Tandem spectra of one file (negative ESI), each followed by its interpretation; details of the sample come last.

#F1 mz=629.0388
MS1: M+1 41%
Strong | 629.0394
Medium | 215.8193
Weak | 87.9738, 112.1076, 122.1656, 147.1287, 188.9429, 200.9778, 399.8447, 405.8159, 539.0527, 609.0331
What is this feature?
Reads as inorganic or metal-containing ion. Retention time: 386 s.

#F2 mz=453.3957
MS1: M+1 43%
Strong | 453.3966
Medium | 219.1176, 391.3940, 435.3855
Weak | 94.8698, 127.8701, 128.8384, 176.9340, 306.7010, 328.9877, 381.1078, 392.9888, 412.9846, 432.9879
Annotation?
Tentative composition C28H53O4-. Retention time: 386 s.

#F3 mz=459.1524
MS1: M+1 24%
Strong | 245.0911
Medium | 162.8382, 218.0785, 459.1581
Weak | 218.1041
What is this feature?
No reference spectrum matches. Ranked ion formulas (unconfirmed): C21H23N4O8-, score 0.54. If right, neutral C21H24N4O8, [M-H]-. Under C21H23N4O8-: main product ions: 245.0911 C8H13N4O5-, 218.1041 C9H16NO5-, 218.0785 C7H12N3O5-. Retention time: 406 s.

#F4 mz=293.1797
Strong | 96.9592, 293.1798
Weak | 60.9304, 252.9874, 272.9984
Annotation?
C14H29O4S-; most likely C14H30O4S as [M-H]-. No structure assigned. Retention time: 410 s.

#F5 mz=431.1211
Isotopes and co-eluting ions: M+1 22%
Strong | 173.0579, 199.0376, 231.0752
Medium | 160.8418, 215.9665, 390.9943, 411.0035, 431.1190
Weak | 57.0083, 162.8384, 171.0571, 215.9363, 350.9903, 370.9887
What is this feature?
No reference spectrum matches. Ranked ion formulas (unconfirmed): C19H19N4O8-, score 0.52. If right, neutral C19H20N4O8, [M-H]-. Under C19H19N4O8-: fragments: 231.0752 C7H11N4O5-, 199.0376 C7H7N2O5-, 173.0579 C6H9N2O4-, 171.0571 C10H7N2O-. Retention time: 419 s.

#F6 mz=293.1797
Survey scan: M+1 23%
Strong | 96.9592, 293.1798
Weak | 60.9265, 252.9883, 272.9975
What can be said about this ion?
C14H29O4S-; most likely C14H30O4S as [M-H]-. No structure assigned. Retention time: 421 s.

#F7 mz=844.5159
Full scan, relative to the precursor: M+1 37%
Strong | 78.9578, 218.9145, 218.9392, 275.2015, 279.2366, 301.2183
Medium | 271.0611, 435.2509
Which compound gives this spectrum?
Tentative composition C47H75NO10P-. This scan alone may not settle the call. Retention time: 426 s.

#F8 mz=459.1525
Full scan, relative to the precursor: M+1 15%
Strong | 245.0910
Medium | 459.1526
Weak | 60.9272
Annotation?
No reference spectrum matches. Ranked ion formulas (unconfirmed): C21H23N4O8-, score 0.20. Retention time: 430 s.

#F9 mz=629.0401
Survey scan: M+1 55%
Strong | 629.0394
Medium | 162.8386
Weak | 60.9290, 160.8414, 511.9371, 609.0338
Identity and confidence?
Reads as inorganic or metal-containing ion. Retention time: 431 s.

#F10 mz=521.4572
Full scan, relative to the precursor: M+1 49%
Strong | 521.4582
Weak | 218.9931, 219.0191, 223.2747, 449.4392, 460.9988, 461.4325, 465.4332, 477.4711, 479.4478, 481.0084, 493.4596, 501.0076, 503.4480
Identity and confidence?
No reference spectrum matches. No formula scored well. Precursor loses H2O to 503.4480, C2H2O to 479.4478. Retention time: 433 s.

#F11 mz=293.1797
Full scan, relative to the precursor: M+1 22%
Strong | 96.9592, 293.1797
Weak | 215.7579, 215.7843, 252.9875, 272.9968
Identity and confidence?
C14H29O4S-; most likely C14H30O4S as [M-H]-. No structure assigned. Retention time: 434 s.

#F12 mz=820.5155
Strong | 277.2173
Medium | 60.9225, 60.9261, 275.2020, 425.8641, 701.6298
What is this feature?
Tentative composition C45H75NO10P-. Another ion of the same compound would help confirm this. The spectrum may be mixed. Retention time: 436 s.

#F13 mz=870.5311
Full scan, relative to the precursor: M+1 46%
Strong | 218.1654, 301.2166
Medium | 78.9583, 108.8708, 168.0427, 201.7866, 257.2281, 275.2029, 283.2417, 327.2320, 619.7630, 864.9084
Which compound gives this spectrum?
Tentative composition C49H77NO10P-. This scan alone may not settle the call. Retention time: 451 s.

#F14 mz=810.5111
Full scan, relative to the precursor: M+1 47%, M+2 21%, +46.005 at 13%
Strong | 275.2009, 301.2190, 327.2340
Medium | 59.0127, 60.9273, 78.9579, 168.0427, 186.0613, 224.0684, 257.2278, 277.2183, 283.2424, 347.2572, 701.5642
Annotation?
Tentative composition C47H73NO8P-. Another ion of the same compound would help confirm this. Retention time: 452 s.

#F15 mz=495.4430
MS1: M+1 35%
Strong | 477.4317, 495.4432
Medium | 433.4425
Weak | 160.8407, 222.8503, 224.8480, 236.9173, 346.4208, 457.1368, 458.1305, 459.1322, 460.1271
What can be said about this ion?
C31H59O4-; most likely C31H60O4 as [M-H]-. No structure assigned. Retention time: 453 s.

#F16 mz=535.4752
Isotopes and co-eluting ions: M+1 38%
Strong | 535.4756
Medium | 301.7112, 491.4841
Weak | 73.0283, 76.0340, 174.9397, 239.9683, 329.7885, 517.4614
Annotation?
Tentative composition C34H63O4-. This scan alone may not settle the call. Retention time: 454 s.

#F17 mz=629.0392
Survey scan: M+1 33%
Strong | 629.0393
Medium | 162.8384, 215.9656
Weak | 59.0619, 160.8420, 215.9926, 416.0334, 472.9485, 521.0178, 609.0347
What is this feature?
Reads as inorganic or metal-containing ion. This scan alone may not settle the call. Retention time: 454 s.

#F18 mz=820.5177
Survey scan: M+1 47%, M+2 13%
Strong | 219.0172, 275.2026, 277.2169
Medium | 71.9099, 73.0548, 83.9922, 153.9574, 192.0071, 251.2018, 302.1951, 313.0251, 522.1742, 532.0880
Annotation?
Tentative composition C45H75NO10P-. This scan alone may not settle the call. Retention time: 458 s.

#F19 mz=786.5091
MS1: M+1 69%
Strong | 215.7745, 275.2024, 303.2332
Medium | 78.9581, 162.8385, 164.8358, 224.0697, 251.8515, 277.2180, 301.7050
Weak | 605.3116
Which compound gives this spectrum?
Tentative composition C45H73NO8P-. Retention time: 459 s.

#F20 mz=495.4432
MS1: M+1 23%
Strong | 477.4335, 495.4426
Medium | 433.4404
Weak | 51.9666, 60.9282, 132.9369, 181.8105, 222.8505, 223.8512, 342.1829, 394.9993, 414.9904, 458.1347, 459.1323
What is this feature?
Tentative composition C31H59O4-. This scan alone may not settle the call. Retention time: 465 s.

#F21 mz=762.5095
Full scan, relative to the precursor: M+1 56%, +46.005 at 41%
Strong | 277.2178 [C18H29O2-]
Weak | 61.9874, 78.9581
Identity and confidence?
C43H73NO8P-; most likely C43H74NO8P as [M-H]-. No structure assigned. Retention time: 472 s.
Chance of each structure for C43H74NO8P [M-H]-: CCC=CCC=CCC=CCCCCCCCC(=O)OCC(COP(=O)(O)OCCN(C)C)OC(=O)CCCCC=CCC=CCC=CCCCCC: 11% | none of these: 89%

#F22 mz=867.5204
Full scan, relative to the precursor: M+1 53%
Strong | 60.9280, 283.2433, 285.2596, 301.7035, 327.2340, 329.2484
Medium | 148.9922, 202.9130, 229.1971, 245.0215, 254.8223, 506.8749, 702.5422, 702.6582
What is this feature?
Ion formula C50H76O10P-; adduct and structure open. Retention time: 473 s.

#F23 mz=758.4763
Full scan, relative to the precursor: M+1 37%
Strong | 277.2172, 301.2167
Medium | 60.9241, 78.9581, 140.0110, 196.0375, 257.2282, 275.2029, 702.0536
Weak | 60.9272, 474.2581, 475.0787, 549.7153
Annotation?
Ion formula C41H70NNaO8P-; adduct and structure open. Another ion of the same compound would help confirm this. Retention time: 477 s.

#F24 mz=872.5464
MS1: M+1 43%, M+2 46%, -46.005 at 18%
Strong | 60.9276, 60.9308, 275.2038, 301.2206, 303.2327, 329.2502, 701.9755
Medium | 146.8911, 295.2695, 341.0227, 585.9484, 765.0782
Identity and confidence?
Tentative composition C49H79NO10P-. Retention time: 478 s.

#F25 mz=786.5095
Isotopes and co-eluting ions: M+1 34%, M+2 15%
Strong | 251.2026 [C16H27O2-], 277.2179 [C18H29O2-], 301.2179 [C20H29O2-]
Medium | 59.0128, 60.9283, 78.9580, 168.0425, 224.0681, 246.1780, 257.2268, 275.2018, 283.2425, 303.2328, 327.2350 [C22H31O2-]
Best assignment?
Tentative composition C45H73NO8P-. This scan alone may not settle the call. Retention time: 481 s.
Chance of each structure for C45H74NO8P [M-H]-: CCC=CCC=CCC=CCC=CCC=CCCCC(=O)OCC(COP(=O)(O)OCCN(C)C)OC(=O)CCCCC=CCC=CCC=CCCCCC: 5% | CCC=CCC=CCC=CCC=CCC=CCCCC(=O)OCC(COP(=O)(O)OCCN(C)C)OC(=O)CCCCCCCC=CCC=CCC=CCC: 3% | none of these: 92%

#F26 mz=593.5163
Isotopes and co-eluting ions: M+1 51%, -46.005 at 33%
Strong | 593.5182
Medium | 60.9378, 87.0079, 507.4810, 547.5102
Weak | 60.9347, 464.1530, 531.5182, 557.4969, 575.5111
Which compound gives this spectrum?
Tentative composition C37H69O5-. Retention time: 481 s.

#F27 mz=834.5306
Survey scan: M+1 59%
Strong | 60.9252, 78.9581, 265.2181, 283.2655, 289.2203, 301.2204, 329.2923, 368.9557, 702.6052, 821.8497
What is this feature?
Tentative composition C46H77NO10P-. Retention time: 484 s.

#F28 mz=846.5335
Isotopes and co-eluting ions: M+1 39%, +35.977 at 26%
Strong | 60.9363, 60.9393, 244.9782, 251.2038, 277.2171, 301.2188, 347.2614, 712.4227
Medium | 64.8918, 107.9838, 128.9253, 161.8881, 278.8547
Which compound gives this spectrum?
Tentative composition C47H77NO10P-. This scan alone may not settle the call. Retention time: 489 s.

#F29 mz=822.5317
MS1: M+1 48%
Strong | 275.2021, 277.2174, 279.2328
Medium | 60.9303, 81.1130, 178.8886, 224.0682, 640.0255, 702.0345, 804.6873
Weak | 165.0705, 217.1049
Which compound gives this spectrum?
Tentative composition C45H77NO10P-. This scan alone may not settle the call. Retention time: 493 s.

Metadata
Source: Danio rerio
Instrument: Thermo Q Exactive HF-X Orbitrap
Study design: Lipidomics of skeletal muscle from zebrafish lacking Tango2, a gene mutated in human episodic rhabdomyolysis, compared with wild-type siblings. The study asks how Tango2 deficiency alters glycerolipid composition at the basal state.
This injection: time: 4 weeks; material: muscle; method: reversed phase C18, positive/negative switching, lipidomics; genotype: wild type; chromatography: Reversed phase; ACQUITY UPLC BEH C18 (100 x 2.1mm,1.7um)
Title: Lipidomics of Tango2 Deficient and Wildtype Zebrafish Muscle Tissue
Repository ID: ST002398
